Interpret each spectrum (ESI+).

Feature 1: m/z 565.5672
mz[282.279]=100 C18H36NO+
mz[264.265]=71
mz[310.311]=67 C20H40NO+
mz[327.333]=37
mz[309.326]=36 C20H41N2+
mz[283.281]=32
mz[300.312]=24
mz[311.313]=22
mz[299.305]=22 C18H39N2O+
mz[281.296]=15 C18H37N2+
mz[285.294]=12
mz[563.395]=11
mz[225.777]=11
mz[565.571]=11 C36H73N2O2+ precursor
mz[328.343]=10
mz[265.274]=9
mz[321.228]=9
mz[309.281]=9 C20H37O2+
[M+H]+ of C36H72N2O2; a weak lead is N-[2-(hexadecanoylamino)ethyl]octadecanamide, CCCCCCCCCCCCCCCCCC(=O)NCCNC(=O)CCCCCCCCCCCCCCC or something close to it. Observed at 651 s.
Chance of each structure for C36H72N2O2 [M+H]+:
- N-[2-(hexadecanoylamino)ethyl]octadecanamide, CCCCCCCCCCCCCCCCCC(=O)NCCNC(=O)CCCCCCCCCCCCCCC 0.61
- other 0.39

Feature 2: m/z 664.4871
mz[523.468]=100
mz[264.268]=58 C18H34N+
mz[524.473]=43
mz[607.386]=31
mz[107.085]=28 C8H11+
mz[282.275]=25
mz[265.272]=25
mz[525.477]=20
mz[254.241]=17
mz[121.066]=15 C8H9O+
mz[204.999]=15
mz[97.129]=15
mz[283.271]=14
mz[212.210]=14
mz[236.890]=14
mz[523.343]=13 C26H52O8P+
mz[109.106]=13
mz[278.284]=13 C19H36N+
Tentative composition C35H71NO8P+. Observed at 610 s.

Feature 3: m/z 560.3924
mz[560.392]=100 C31H55NNaO6+ precursor
mz[500.372]=44 C29H51NNaO4+
mz[448.263]=34
mz[388.247]=31 C21H35NNaO4+
mz[254.141]=27 C13H20NO4+
mz[197.081]=27 C10H13O4+
mz[305.174]=24
mz[236.127]=23
mz[501.376]=19
mz[389.248]=16
mz[386.231]=16 C21H33NNaO4+
mz[208.132]=14
mz[449.279]=13
mz[252.123]=11 C13H18NO4+
mz[184.074]=11
mz[121.062]=11 C6H10NaO+
mz[303.160]=10 C18H23O4+
mz[498.348]=10
Likely formula C31H55NO6 ([M+Na]+, ion C31H55NNaO6+). Observed at 581 s.

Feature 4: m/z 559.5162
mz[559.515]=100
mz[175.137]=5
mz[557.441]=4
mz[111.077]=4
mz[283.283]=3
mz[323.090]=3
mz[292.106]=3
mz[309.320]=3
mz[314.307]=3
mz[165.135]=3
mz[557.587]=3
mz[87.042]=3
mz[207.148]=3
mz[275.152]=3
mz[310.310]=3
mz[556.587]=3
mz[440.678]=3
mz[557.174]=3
Tentative composition C34H68N2NaO2+. This ion alone may not settle the call. Observed at 630 s.

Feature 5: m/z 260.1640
mz[175.062]=100
mz[260.165]=57 C16H22NO2+ precursor
mz[118.064]=27 C8H8N+
mz[146.060]=27 C9H8NO+
mz[188.071]=19 C11H10NO2+
mz[147.072]=17
mz[133.052]=14
mz[107.061]=14
mz[176.066]=13
mz[187.069]=13
mz[104.957]=12
mz[167.074]=11
mz[132.048]=11
mz[185.109]=10
mz[184.107]=10
mz[148.066]=9
mz[170.063]=9
mz[176.101]=9
[M+H]+ of C16H21NO2; a weak lead is 2-heptyl-3-hydroxy-4(1H)-Quinolone, CCCCCCCc1nc2ccccc2c(O)c1O or something close to it. Class: Quinolines and derivatives. Observed at 617 s.
Chance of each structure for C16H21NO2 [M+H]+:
- 2-heptyl-3-hydroxy-4(1H)-Quinolone, CCCCCCCc1nc2ccccc2c(O)c1O 0.43
- other 0.57

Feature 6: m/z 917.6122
mz[527.301]=100 C31H43O7+
mz[259.170]=76 C17H23O2+
mz[471.239]=64 C27H35O7+
mz[415.173]=57 C23H27O7+
mz[637.304]=38 C36H45O10+
mz[563.230]=34 C32H35O9+
mz[528.301]=26
mz[472.244]=25
mz[675.349]=23 C40H51O9+
mz[731.412]=22 C44H59O9+
mz[732.415]=20
mz[582.232]=17
mz[693.359]=16 C40H53O10+
mz[581.237]=16 C32H37O10+
mz[564.226]=15
mz[619.290]=15 C36H43O9+
mz[416.179]=15
mz[694.364]=13
[M+H]+ of C56H84O10; best candidate, uncertain: CC(C)(C)c1cc(CCC(=O)OCC(CO)(COC(=O)CCc2cc(C(C)(C)C)c(O)c(C(C)(C)C)c2)COC(=O)CCc2cc(C(C)(C)C)c(O)c(C(C)(C)C)c2)cc(C(C)(C)C)c1O. Observed at 607 s.
Chance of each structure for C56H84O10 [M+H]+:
- CC(C)(C)c1cc(CCC(=O)OCC(CO)(COC(=O)CCc2cc(C(C)(C)C)c(O)c(C(C)(C)C)c2)COC(=O)CCc2cc(C(C)(C)C)c(O)c(C(C)(C)C)c2)cc(C(C)(C)C)c1O 0.69
- other 0.31

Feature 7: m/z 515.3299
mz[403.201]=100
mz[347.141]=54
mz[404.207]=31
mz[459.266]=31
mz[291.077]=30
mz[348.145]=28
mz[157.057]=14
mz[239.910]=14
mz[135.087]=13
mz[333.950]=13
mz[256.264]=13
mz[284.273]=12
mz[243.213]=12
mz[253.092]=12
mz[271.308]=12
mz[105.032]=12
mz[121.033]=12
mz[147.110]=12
Tentative composition C31H48O4P+. Observed at 573 s.

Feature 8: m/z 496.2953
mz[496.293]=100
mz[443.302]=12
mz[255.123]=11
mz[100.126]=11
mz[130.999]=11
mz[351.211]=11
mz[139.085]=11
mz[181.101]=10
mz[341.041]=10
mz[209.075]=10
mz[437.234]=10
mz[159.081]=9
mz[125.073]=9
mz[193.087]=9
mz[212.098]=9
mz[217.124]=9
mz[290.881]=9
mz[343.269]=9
Tentative composition C28H44NNaO3P+. This ion alone may not settle the call. Observed at 543 s.

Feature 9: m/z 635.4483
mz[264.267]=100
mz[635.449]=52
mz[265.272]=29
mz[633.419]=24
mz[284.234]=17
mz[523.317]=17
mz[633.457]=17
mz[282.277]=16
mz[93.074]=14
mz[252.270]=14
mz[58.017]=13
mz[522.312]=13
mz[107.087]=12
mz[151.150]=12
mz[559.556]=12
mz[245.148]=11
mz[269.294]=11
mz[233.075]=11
By mass alone: 151.150 C11H19+. Formula: undetermined. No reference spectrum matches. Observed at 650 s.

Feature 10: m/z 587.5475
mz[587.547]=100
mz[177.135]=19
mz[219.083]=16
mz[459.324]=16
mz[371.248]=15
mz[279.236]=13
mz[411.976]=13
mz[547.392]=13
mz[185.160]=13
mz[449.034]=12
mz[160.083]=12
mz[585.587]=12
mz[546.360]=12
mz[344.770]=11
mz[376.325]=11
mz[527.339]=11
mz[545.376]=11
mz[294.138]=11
Tentative composition C36H72N2NaO2+. This ion alone may not settle the call. Much of the strong signal is not assigned to this ion. Observed at 616 s.

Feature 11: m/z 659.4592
mz[659.464]=100 C36H64N2NaO7+ precursor
mz[599.435]=29 C34H60N2NaO5+
mz[551.332]=26
mz[577.447]=26
mz[600.444]=25
mz[353.208]=22
mz[269.148]=20
mz[547.334]=19 C28H48N2NaO7+
mz[465.331]=17
mz[166.094]=17
mz[219.177]=16
mz[417.271]=16 C22H38N2NaO4+
mz[87.044]=15 C4H7O2+
mz[498.329]=15
mz[102.093]=15 C5H12NO+
mz[223.144]=15
mz[405.249]=15
mz[264.268]=15
Likely formula C36H64N2O7 ([M+Na]+, ion C36H64N2NaO7+). Class: Carboxylic acids and derivatives. This scan alone may not settle the call. Observed at 585 s.

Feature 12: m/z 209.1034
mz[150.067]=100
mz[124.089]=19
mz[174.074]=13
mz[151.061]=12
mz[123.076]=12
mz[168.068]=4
Candidate ion formulas, none certain: C9H13N4O2+, score 0.26. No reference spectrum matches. Observed at 655 s.

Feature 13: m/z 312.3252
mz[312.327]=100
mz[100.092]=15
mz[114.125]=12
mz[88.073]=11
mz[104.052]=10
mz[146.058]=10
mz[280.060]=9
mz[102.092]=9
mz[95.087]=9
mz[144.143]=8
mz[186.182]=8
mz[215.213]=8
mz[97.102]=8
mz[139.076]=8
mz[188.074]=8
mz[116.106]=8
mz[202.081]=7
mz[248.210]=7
Tentative composition C20H42NO+. This scan alone may not settle the call. Observed at 593 s.

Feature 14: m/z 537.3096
mz[264.268]=100
mz[537.311]=98 C33H42N2NaO3+ precursor
mz[282.279]=44
mz[283.280]=10
mz[96.082]=10 C6H10N+
mz[299.304]=9
mz[124.090]=8
mz[252.267]=7 C17H34N+
mz[503.396]=6
mz[336.811]=6
mz[253.125]=6
mz[309.285]=6
mz[467.175]=6
mz[534.314]=6
mz[406.199]=6
mz[110.095]=5 C5H13NNa+
mz[93.070]=5 C7H9+
mz[108.081]=5 C7H10N+
Tentative composition C33H42N2NaO3+. This ion alone may not settle the call. Observed at 574 s.

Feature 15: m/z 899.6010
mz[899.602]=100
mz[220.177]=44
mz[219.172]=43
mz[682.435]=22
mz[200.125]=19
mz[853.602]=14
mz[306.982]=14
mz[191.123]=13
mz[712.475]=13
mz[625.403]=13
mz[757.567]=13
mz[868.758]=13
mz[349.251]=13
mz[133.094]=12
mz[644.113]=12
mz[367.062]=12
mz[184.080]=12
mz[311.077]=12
Tentative composition C56H83O9+. This ion alone may not settle the call. Observed at 606 s.

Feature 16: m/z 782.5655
mz[184.073]=100 C5H15NO4P+
mz[146.981]=22
mz[723.487]=16
mz[782.563]=16 C44H81NO8P+ precursor
mz[600.500]=15 C38H66NO4+
mz[124.997]=12
mz[262.053]=10
mz[637.556]=10
mz[724.501]=9
mz[724.573]=8
mz[641.592]=7 C43H77O3+
mz[177.108]=7
mz[598.486]=7 C38H64NO4+
mz[120.935]=7
mz[756.484]=7
mz[233.114]=7
mz[483.369]=7
mz[481.369]=7
Likely formula C44H80NO8P ([M+H]+, ion C44H81NO8P+). Class: Glycerophospholipids. Observed at 612 s.

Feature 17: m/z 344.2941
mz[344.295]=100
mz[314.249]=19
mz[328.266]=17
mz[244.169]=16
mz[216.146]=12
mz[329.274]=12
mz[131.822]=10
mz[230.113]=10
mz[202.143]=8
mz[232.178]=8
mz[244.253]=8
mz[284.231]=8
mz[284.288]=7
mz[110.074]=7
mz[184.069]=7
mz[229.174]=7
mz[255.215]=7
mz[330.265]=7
Tentative composition C23H38NO+. Observed at 615 s.

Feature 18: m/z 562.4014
mz[310.311]=100 C20H40NO+
mz[282.280]=74 C18H36NO+
mz[327.337]=30
mz[299.306]=20
mz[309.327]=16
mz[281.295]=14
mz[311.314]=13
mz[363.171]=11 C20H28O4P+
mz[559.389]=9
mz[283.280]=9
mz[559.518]=6
mz[475.298]=4 C28H44O4P+
mz[264.269]=4 C18H34N+
mz[307.110]=4
mz[560.522]=4
mz[328.340]=4
mz[560.383]=3
mz[127.149]=3
Tentative composition C33H57NO4P+. Observed at 621 s.
Chance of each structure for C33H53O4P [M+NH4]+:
- bis(2,4-ditert-butylphenyl) pentyl phosphate, CCCCCOP(=O)(Oc1ccc(C(C)(C)C)cc1C(C)(C)C)Oc1ccc(C(C)(C)C)cc1C(C)(C)C 0.12
- other 0.88

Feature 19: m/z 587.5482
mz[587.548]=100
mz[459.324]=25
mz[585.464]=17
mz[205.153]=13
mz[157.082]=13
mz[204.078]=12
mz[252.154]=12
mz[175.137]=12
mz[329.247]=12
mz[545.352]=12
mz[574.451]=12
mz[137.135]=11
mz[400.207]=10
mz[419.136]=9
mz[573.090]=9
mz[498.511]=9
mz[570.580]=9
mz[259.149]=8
Tentative composition C36H72N2NaO2+. This ion alone may not settle the call. Observed at 646 s.

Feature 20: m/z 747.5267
mz[184.072]=100 C5H15NO4P+
mz[605.544]=64 C34H73N2O6+
mz[604.539]=41
mz[603.538]=37
mz[606.556]=33
mz[117.091]=28 C6H13O2+
mz[186.121]=28
mz[175.135]=21
mz[157.106]=21
mz[157.126]=19
mz[745.483]=18
mz[247.116]=17 C11H19O6+
mz[233.174]=15 C12H25O4+
mz[483.321]=15
mz[185.078]=14
mz[206.139]=14 C9H20NO4+
mz[745.541]=14
mz[447.291]=14 C23H44O6P+
Tentative composition C39H76N2O9P+. This ion alone may not settle the call. Observed at 582 s.

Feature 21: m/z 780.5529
mz[203.127]=100 C10H19O4+
mz[117.094]=63
mz[229.137]=61
mz[200.120]=59
mz[87.044]=58 C4H7O2+
mz[780.550]=48 C44H79NO8P+ precursor
mz[175.134]=34 C9H19O3+
mz[233.181]=29
mz[723.502]=29 C41H72O8P+
mz[101.095]=27 C6H13O+
mz[603.415]=27 C36H60O5P+
mz[184.072]=27 C5H15NO4P+
mz[475.302]=26
mz[379.277]=23
mz[597.472]=23
mz[150.137]=22
mz[145.085]=22 C7H13O3+
mz[256.184]=21
Tentative composition C44H79NO8P+. Class: Glycerophospholipids. Observed at 623 s.

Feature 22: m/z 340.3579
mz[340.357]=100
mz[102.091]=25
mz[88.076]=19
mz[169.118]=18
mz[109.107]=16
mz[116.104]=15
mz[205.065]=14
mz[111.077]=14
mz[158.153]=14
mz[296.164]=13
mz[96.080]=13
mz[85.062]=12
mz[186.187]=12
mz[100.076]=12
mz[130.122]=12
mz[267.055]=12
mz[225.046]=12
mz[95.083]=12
Tentative composition C22H46NO+. Observed at 641 s.

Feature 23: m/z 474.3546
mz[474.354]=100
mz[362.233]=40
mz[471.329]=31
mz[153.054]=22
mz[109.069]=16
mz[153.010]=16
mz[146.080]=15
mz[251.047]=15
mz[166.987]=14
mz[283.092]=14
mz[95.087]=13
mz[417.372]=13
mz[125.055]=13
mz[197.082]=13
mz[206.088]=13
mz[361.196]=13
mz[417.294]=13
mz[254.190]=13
Tentative composition C29H48NO4+. This scan alone may not settle the call. Observed at 585 s.

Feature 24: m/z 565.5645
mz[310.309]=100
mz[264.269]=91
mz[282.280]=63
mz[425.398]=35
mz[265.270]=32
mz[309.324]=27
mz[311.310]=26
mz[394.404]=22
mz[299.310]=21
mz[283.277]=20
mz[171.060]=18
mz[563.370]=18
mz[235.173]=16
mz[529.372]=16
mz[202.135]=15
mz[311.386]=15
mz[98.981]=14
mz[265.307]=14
Tentative composition C36H73N2O2+. This scan alone may not settle the call. Observed at 598 s.

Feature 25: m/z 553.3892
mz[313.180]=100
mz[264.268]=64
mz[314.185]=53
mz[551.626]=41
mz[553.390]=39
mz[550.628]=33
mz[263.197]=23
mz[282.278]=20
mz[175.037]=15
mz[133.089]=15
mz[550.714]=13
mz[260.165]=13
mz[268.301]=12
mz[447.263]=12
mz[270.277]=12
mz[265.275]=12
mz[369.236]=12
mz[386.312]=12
Tentative composition C33H54NaO5+. This scan alone may not settle the call. Much of the strong signal is not assigned to this ion. Observed at 651 s.

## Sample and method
Study organism: Homo sapiens
Mass spectrometer: maXis
Preparation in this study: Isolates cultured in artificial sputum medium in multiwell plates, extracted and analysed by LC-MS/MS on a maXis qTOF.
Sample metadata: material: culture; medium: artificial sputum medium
Data set: CF Strains ASM Media
Keywords: Cystic Fibrosis, isolates, pathogen
MassIVE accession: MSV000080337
